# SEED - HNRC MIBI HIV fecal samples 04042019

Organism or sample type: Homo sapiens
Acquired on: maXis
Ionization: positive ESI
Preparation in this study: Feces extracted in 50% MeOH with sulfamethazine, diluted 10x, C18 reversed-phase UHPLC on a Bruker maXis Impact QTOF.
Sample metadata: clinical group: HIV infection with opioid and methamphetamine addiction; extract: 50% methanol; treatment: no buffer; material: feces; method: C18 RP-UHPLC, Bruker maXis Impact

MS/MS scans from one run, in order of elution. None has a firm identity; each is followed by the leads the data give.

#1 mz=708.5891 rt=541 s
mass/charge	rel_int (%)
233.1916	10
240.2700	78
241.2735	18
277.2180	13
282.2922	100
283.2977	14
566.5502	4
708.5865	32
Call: Ranked ion formulas (unconfirmed): C46H78NO4+, score 0.09.

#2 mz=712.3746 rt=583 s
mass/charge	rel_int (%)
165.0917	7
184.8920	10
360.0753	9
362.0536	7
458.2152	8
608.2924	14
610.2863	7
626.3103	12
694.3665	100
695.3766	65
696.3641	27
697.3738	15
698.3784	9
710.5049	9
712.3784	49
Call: Ranked ion formulas (unconfirmed): C42H51FN3O6+, score 0.60; C32H58NO16+, score 0.35. Top candidate: [M+H]+ of C42H50FN3O6. Under C42H51FN3O6+: fragments: 694.3665 C42H49FN3O5+, 165.0917 C10H13O2+. Precursor loses H2O to 694.3665.

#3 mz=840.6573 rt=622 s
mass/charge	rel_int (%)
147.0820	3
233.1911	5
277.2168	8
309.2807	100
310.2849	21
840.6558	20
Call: Ion C48H90NO10+, likely [M+NH4]+ of C48H86O10; structure open.
Possible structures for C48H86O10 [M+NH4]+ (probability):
22% CCCCCCCCC=CCCCCCCCC(=O)OCCOCCOCCOCCOCCOCCOCCOCCOc1ccc(CCCCCCCC)cc1 (in silico)
78% none of these
Peaks:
m/z 233.1911 C16H25O+
m/z 277.2168 C18H29O2+
m/z 309.2807 C20H37O2+
m/z 840.6558 C48H90NO10+ (precursor)

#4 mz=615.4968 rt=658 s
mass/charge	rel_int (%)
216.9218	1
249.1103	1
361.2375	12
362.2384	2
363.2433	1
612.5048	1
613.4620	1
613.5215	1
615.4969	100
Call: Ranked ion formulas (unconfirmed): C34H67N2O7+, score 0.09.
